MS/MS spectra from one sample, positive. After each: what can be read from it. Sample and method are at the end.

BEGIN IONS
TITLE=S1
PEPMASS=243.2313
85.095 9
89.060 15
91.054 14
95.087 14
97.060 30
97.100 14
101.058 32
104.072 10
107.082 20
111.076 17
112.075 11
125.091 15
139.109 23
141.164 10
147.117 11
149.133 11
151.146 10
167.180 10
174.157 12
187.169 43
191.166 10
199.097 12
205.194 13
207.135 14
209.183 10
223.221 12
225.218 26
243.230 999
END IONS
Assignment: Ion formula C15H31O2+; adduct and structure open. RT 433 s.

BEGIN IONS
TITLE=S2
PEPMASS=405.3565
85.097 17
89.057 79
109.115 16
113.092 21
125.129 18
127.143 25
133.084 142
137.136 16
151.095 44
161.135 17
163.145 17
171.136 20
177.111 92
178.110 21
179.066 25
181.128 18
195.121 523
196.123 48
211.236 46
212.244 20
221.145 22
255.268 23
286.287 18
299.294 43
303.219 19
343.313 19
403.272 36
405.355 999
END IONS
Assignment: Likely formula C23H48O5 ([M+H]+, ion C23H49O5+). A better scan would help confirm this. Confidence 0.75. RT 433 s.
Annotated peaks: 405.355 C23H49O5+ (precursor); 299.294 C19H39O2+; 255.268 C17H35O+; 195.121 C8H19O5+; 151.095 C6H15O4+
Candidates for C23H48O5 [M+H]+, with the chance of each: 2-[2-[2-(2-pentadecoxyethoxy)ethoxy]ethoxy]ethanol, CCCCCCCCCCCCCCCOCCOCCOCCOCCO, p=37%; CC(C)CCCC(C)CCCC(C)CCOCCOCCOCCOCCO, p=3%; something else, p=60%

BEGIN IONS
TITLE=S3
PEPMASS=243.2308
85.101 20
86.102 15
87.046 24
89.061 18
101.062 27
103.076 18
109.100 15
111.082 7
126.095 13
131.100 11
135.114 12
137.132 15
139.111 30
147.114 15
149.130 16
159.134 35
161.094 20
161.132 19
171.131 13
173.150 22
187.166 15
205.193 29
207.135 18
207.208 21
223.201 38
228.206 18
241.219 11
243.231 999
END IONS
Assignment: Likely formula C15H30O2 ([M+H]+, ion C15H31O2+). RT 437 s.

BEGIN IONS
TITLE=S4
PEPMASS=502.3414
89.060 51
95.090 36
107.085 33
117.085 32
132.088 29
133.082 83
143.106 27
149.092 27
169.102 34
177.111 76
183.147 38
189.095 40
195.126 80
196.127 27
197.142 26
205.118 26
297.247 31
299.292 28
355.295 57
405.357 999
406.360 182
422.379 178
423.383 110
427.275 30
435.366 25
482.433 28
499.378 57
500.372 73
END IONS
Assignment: [M+NH4]+ of C23H48O8S; a weak lead is CCCCCCCCCCCCCCCOCCOCCOCCOCCOS(=O)(=O)O or something close to it. Likely class: Organic sulfuric acids and derivatives. Confidence 0.59. RT 436 s.
Annotated peaks: 405.357 C23H49O5+ (loss of H3NO3S); 189.095 C9H17O2S+; 177.111 C8H17O4+; 89.060 C4H9O2+
Candidates for C23H48O8S [M+NH4]+, with the chance of each: CCCCCCCCCCCCCCCOCCOCCOCCOCCOS(=O)(=O)O, p=59%; something else, p=41%

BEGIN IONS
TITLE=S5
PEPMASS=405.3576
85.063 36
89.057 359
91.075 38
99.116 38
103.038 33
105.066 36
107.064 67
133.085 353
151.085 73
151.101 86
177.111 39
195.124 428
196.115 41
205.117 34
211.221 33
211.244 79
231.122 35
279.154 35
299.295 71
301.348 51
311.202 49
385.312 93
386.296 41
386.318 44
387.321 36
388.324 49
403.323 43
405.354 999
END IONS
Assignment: Best ion formula, uncertain: C23H49O5+. A better scan would help confirm this. RT 436 s.

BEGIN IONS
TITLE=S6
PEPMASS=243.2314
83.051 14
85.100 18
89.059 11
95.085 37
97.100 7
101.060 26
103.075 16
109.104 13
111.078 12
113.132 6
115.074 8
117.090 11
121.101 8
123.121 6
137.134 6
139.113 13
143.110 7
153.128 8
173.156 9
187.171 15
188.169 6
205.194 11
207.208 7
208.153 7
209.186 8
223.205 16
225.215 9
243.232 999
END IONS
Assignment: Ion formula C15H31O2+; adduct and structure open. A better scan would help confirm this. RT 435 s.

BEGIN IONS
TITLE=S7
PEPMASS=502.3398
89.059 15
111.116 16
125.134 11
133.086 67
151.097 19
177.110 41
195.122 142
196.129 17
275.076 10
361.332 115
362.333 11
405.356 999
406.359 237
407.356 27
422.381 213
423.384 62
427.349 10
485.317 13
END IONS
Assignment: [M+NH4]+ of C23H48O8S; a weak lead is CCCCCCCCCCCCCCCOCCOCCOCCOCCOS(=O)(=O)O or something close to it. Likely class: Organic sulfuric acids and derivatives. Confidence 0.63. RT 433 s.
Annotated peaks: 405.356 C23H49O5+ (loss of H3NO3S); 361.332 C21H45O4+; 195.122 C8H19O5+; 133.086 C6H13O3+
Candidates for C23H48O8S [M+NH4]+, with the chance of each: CCCCCCCCCCCCCCCOCCOCCOCCOCCOS(=O)(=O)O, p=63%; something else, p=37%

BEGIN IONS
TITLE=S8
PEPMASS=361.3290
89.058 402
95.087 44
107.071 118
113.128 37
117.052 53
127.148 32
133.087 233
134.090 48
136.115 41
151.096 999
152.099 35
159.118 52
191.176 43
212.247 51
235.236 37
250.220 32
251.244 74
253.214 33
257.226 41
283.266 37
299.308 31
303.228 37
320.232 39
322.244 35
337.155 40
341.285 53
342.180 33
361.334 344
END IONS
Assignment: Likely formula C21H44O4 ([M+H]+, ion C21H45O4+). A better scan would help confirm this. Confidence 0.87. RT 428 s.
Annotated peaks: 361.334 C21H45O4+ (precursor); 151.096 C6H15O4+
Candidates for C21H44O4 [M+H]+, with the chance of each: 2-[2-(2-pentadecoxyethoxy)ethoxy]ethanol, CCCCCCCCCCCCCCCOCCOCCOCCO, p=36%; 1-[2-[2-(2-heptoxyethoxy)ethoxy]ethoxy]octane, CCCCCCCCOCCOCCOCCOCCCCCCC, p=3%; 2-[2-[2-(2-methyltetradecan-3-yloxy)ethoxy]ethoxy]ethanol, CCCCCCCCCCCC(OCCOCCOCCO)C(C)C, p=3%; something else, p=58%

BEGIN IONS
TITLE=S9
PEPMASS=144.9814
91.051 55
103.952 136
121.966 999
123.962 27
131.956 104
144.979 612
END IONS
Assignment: Likely iron adduct ion: FeC3H7NO2+. Confidence 0.95. RT 432 s.

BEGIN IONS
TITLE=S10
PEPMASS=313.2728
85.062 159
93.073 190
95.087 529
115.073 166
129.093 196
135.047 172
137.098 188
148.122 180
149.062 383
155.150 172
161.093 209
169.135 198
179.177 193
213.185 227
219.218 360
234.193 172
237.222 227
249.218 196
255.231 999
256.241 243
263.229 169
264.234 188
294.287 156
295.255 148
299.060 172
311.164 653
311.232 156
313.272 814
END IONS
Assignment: Best ion formula, uncertain: C19H37O3+. Some main peaks are unassigned, so the spectrum may be mixed. RT 429 s.

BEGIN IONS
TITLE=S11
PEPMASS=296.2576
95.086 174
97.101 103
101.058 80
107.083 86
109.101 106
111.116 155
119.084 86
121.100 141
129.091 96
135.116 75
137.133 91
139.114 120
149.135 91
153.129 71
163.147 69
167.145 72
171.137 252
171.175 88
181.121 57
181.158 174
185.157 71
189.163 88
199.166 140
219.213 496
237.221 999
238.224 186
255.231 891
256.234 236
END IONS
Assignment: Best ion formula, uncertain: C18H34NO2+. A better scan would help confirm this. Confidence 0.87. RT 430 s.
Annotated peaks: 255.231 C16H31O2+ (loss of C2H3N); 237.221 C16H29O+ (loss of C2H5NO); 181.158 C12H21O+; 181.121 C11H17O2+; 171.175 C11H23O+; 171.137 C10H19O2+; 163.147 C12H19+; 137.133 C10H17+; 135.116 C10H15+; 129.091 C7H13O2+; 121.100 C9H13+; 119.084 C9H11+; 111.116 C8H15+; 109.101 C8H13+; 101.058 C5H9O2+; 97.101 C7H13+; 95.086 C7H11+

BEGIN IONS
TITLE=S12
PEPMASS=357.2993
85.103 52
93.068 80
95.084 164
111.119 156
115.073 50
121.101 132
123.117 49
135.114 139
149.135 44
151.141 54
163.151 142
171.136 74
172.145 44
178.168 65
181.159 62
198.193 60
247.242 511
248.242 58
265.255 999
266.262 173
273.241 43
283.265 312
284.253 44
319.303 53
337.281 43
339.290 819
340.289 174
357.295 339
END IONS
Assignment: Ion formula C21H41O4+; adduct and structure open. RT 438 s.

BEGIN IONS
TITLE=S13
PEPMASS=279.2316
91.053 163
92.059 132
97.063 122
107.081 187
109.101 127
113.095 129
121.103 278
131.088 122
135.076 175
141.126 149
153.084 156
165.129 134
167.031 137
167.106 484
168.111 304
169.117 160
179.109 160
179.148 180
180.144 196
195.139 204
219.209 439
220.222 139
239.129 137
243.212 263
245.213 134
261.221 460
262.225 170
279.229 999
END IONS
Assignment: Ion formula C18H31O2+; adduct and structure open. RT 436 s.

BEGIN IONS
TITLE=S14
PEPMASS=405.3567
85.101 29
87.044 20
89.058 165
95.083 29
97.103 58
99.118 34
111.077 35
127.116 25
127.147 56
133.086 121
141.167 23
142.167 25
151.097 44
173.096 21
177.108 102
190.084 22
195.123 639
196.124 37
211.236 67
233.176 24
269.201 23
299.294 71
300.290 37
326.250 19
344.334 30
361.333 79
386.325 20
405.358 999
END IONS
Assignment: [M+H]+ of C23H48O5; a weak lead is 2-[2-[2-(2-pentadecoxyethoxy)ethoxy]ethoxy]ethanol, CCCCCCCCCCCCCCCOCCOCCOCCOCCO or something close to it. Confidence 0.62. RT 434 s.
Annotated peaks: 405.358 C23H49O5+ (precursor); 361.333 C21H45O4+ (loss of C2H4O); 299.294 C19H39O2+; 195.123 C8H19O5+; 151.097 C6H15O4+; 127.147 C9H19+; 85.101 C6H13+
Candidates for C23H48O5 [M+H]+, with the chance of each: 2-[2-[2-(2-pentadecoxyethoxy)ethoxy]ethoxy]ethanol, CCCCCCCCCCCCCCCOCCOCCOCCOCCO, p=62%; something else, p=38%

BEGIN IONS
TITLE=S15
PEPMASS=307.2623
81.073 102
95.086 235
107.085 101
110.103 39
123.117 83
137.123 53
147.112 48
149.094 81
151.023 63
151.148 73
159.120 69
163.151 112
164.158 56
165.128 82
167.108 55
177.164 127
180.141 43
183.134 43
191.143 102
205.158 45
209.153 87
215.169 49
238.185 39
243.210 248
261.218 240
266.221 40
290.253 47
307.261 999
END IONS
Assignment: Tentatively the lipid FA 18:3 ethyl ester (C20H34O2, [M+H]+). RT 428 s.

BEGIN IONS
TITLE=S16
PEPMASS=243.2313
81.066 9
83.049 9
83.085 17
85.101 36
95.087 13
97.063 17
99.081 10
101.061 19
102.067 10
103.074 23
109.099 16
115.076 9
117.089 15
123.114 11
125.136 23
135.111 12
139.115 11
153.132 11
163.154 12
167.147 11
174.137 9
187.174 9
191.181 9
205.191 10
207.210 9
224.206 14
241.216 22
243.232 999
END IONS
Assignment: Ion formula C15H31O2+; adduct and structure open. A better scan would help confirm this. RT 434 s.

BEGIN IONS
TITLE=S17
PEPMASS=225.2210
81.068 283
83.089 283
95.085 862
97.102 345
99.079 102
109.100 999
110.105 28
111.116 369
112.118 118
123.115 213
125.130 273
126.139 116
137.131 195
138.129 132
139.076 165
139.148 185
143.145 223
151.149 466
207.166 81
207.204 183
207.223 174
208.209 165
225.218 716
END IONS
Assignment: Low-mass fragments fit 151.149 C11H19+, 139.148 C10H19+, 111.116 C8H15+, 97.102 C7H13+, 95.085 C7H11+. No confident formula. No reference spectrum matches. RT 434 s.

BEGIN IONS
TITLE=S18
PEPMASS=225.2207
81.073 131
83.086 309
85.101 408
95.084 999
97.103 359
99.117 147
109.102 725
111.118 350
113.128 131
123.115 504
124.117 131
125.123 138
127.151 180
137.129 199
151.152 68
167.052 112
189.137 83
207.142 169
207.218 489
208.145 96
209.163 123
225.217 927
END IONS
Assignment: Low-mass fragments fit 111.118 C8H15+, 99.117 C7H15+, 85.101 C6H13+, 83.086 C6H11+. No confident formula. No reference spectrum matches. RT 438 s.

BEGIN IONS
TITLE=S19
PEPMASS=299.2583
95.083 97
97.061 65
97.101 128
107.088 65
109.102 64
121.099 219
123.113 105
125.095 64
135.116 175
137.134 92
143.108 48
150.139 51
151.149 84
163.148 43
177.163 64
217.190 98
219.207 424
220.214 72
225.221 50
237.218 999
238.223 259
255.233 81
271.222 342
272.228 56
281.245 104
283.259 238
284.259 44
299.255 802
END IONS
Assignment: Ion formula C18H35O3+; adduct and structure open. A better scan would help confirm this. Some main peaks are unassigned, so the spectrum may be mixed. RT 435 s.

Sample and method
Organism: Homo sapiens
MS platform: maXis
Preparation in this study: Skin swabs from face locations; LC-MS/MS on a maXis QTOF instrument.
Material: facial skin swab
Time: day 1, 24 hours after first use
Treatment: Colgate facial cleanser
Title: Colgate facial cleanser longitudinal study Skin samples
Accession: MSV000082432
